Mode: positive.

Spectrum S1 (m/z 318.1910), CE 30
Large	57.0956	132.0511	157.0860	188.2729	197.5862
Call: Ion formula probably C15H28NO6+. This scan alone may not settle the call. Much of the strong signal is not assigned to this ion. Retention 19.4 min.

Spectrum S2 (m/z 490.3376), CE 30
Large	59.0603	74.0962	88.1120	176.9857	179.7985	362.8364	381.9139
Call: Small ions: 88.1120 C5H14N+, 74.0962 C4H12N+, 59.0603 C2H7N2+. No confident formula. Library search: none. The spectrum may be mixed. Retention 19.4 min.

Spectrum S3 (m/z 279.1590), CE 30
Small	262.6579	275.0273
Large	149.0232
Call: Ion C16H23O4+, likely [M+H]+ of C16H22O4; structure open. This scan alone may not settle the call. Retention 19.4 min.
Structure candidates for C16H22O4 [M+H]+, most likely first: 0.30 Dibutyl phthalate, CCCCOC(=O)c1ccccc1C(=O)OCCCC; 0.16 Diisobutyl phthalate, CC(C)COC(=O)c1ccccc1C(=O)OCC(C)C; 0.03 Octyl hydrogen phthalate, CCCCCCCCOC(=O)c1ccccc1C(=O)O; 0.51 none of these

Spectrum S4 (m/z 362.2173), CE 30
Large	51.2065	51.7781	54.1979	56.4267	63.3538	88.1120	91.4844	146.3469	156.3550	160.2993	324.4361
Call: Ion formula probably C17H32NO7+. This scan alone may not settle the call. Much of the strong signal is not assigned to this ion. Retention 19.4 min.

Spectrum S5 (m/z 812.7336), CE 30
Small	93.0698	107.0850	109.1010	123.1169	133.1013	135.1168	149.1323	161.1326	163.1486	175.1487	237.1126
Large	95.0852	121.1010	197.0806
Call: Small ions: 149.1323 C11H17+, 121.1010 C9H13+, 109.1010 C8H13+, 107.0850 C8H11+, 95.0852 C7H11+. No confident formula. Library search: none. The spectrum may be mixed. Retention 19.4 min.

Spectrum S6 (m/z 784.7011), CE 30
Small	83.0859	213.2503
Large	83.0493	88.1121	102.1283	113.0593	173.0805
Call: Small ions: 173.0805 C8H13O4+, 113.0593 C6H9O2+, 88.1121 C5H14N+, 83.0493 C5H7O+. No confident formula. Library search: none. Retention 19.4 min.

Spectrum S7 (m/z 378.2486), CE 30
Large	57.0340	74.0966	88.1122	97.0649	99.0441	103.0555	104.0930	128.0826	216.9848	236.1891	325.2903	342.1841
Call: Ion formula probably C18H36NO7+. This scan alone may not settle the call. The spectrum may be mixed. Retention 19.4 min.

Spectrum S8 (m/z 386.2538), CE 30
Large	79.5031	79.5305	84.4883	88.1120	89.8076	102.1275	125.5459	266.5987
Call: Ion formula probably C20H36NO6+. This scan alone may not settle the call. The spectrum may be mixed. Retention 19.4 min.

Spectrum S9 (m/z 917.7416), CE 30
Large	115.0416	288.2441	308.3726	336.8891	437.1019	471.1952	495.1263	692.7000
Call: Ion formula probably C59H98NO6+. The selected precursor is its M+1 isotope peak. Retention 19.4 min.

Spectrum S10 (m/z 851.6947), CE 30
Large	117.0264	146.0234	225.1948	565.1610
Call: Ion formula probably C54H92NO6+. The selected precursor is its M+1 isotope peak. Retention 19.4 min.

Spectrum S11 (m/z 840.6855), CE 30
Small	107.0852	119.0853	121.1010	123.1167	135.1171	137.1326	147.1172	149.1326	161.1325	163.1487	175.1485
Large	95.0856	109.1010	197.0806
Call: Small ions: 149.1326 C11H17+, 121.1010 C9H13+, 109.1010 C8H13+, 107.0852 C8H11+, 95.0856 C7H11+. No confident formula. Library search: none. Retention 19.4 min.

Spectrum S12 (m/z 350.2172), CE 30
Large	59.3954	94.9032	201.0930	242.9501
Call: Ion formula probably C16H32NO7+. This ion alone may not settle the call. Much of the strong signal is not assigned to this ion. Retention 19.4 min.

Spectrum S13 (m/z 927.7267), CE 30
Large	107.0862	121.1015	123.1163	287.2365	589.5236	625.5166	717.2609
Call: Ion formula probably C60H96NO6+. Retention 19.4 min.

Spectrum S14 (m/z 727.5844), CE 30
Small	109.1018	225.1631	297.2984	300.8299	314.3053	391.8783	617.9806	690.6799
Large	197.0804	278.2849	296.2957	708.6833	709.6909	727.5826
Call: Ion formula C44H80NaO6+; adduct and structure open. This ion alone may not settle the call. Much of the strong signal is not assigned to this ion. Retention 19.4 min.

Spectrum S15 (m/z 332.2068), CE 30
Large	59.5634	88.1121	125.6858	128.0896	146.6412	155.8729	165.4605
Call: Ion formula probably C16H30NO6+. This scan alone may not settle the call. Much of the strong signal is not assigned to this ion. The spectrum may be mixed. Retention 19.4 min.

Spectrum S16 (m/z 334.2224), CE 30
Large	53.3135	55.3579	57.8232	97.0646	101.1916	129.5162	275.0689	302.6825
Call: Ion formula C16H32NO6+; adduct and structure open. This scan alone may not settle the call. Much of the strong signal is not assigned to this ion. The spectrum may be mixed. Retention 19.4 min.

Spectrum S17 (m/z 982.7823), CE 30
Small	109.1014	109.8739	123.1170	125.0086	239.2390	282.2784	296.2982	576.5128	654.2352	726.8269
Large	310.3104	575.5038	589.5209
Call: Fragment formulas: 575.5038 C37H67O4+, 310.3104 C20H40NO+. Tentatively CCCCCCC=CCCCCCCCC(=O)OC(COC(=O)CCCCCCCC=CCCCCCCCC)COP(=O)(O)OCCNC(=O)CCCCCCCCCCCCCCCCC or a related isomer (C57H108NO9P, [M+H]+). Retention 19.4 min.

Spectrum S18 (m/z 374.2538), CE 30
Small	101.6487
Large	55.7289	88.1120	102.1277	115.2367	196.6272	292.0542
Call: Ion formula probably C19H36NO6+. This scan alone may not settle the call. Retention 19.4 min.

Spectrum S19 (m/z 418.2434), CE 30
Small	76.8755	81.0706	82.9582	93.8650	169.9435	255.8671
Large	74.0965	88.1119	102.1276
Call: Small ions: 102.1276 C6H16N+, 88.1119 C5H14N+, 74.0965 C4H12N+. Formula candidates: C20H36NO8+ 0.40. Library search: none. The spectrum may be mixed. Retention 19.4 min.

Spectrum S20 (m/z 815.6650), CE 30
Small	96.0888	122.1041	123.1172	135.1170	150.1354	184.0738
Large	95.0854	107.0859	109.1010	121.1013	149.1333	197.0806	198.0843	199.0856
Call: Small ions: 135.1170 C10H15+, 121.1013 C9H13+, 109.1010 C8H13+, 95.0854 C7H11+. No confident formula. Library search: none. Retention 19.4 min.

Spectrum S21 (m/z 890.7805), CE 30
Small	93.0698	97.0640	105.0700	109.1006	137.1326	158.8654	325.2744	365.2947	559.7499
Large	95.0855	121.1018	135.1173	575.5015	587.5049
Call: Main product ions: 575.5015 C37H67O4+, 137.1326 C10H17+, 135.1173 C10H15+, 121.1018 C9H13+, 109.1006 C8H13+, 95.0855 C7H11+. Ion C55H104NO7+, likely [M+NH4]+ of C55H100O7; structure open. Retention 19.4 min.

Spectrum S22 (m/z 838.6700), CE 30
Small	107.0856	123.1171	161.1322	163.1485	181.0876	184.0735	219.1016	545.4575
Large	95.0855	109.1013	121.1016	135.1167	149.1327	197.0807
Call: Small ions: 161.1322 C12H17+, 135.1167 C10H15+, 123.1171 C9H15+, 109.1013 C8H13+, 95.0855 C7H11+. No confident formula. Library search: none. Retention 19.4 min.

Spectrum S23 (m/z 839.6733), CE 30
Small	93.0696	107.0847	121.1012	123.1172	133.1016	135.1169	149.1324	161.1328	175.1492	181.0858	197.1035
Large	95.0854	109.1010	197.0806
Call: Small ions: 149.1324 C11H17+, 135.1169 C10H15+, 121.1012 C9H13+, 109.1010 C8H13+, 95.0854 C7H11+. No confident formula. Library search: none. Retention 19.4 min.

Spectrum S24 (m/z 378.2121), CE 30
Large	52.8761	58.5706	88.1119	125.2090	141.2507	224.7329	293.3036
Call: Ion formula probably C17H32NO8+. This scan alone may not settle the call. Much of the strong signal is not assigned to this ion. Retention 19.4 min.

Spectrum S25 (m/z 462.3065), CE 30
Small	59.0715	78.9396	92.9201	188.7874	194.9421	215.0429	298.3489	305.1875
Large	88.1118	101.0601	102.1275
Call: Small ions: 102.1275 C6H16N+, 88.1118 C5H14N+. Formula candidates: C23H44NO8+ 0.12. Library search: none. Retention 19.5 min.

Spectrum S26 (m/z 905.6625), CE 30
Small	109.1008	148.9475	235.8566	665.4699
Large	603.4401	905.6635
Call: Ion formula C58H90NaO6+; adduct and structure open. This ion alone may not settle the call. Retention 19.5 min.

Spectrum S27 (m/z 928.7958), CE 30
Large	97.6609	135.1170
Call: Ion formula probably C58H106NO7+. This scan alone may not settle the call. The spectrum may be mixed. Retention 19.5 min.
Structure candidates for C58H102O7 [M+NH4]+, most likely first: 0.07 CCCCCCCCCCC=CCCCCCCCCCCCC(=O)OCC1OC(OC2CCC3(C)C(=CCC4C3CCC3(C)C(C(C)CCC(C)C(C)C)CCC43)C2)C(O)C(O)C1O; 0.04 CCCCCCCCCCCCCCCCCCCCCCCC(=O)OCC1OC(OC2CCC3(C)C(=CCC4C3CCC3(C)C(C(C)C=CC(C)C(C)C)CCC43)C2)C(O)C(O)C1O; 0.03 CCCCCCCCCCCCCCCCCCCCCCC(=O)OCC1OC(OC2CCC3(C)C(=CCC4C3CCC3(C)C(C(C)C=CC(CC)C(C)C)CCC43)C2)C(O)C(O)C1O; 0.86 none of these

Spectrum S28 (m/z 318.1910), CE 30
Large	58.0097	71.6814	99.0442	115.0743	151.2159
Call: Ion formula C15H28NO6+; adduct and structure open. This scan alone may not settle the call. Retention 19.5 min.

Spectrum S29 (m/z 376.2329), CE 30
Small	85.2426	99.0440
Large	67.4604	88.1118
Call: Ion formula probably C18H34NO7+. This scan alone may not settle the call. Retention 19.5 min.

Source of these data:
Species: Caenorhabditis elegans
Instrument: Thermo Orbitrap ID-X Tribrid
Sample metadata: genotype: osm-8(dr170) ptr-23(dr180) double mutant; time: day 1 adult; medium: NGM plates with OP50, 51 mM NaCl; method: positive mode lipidomics, C18; material: whole worms (day 1 adults); chromatography: Reversed phase; Thermo Accucore Vanquish C18+ UHPLC (100 x 2.1mm, 1.5um)
Dataset: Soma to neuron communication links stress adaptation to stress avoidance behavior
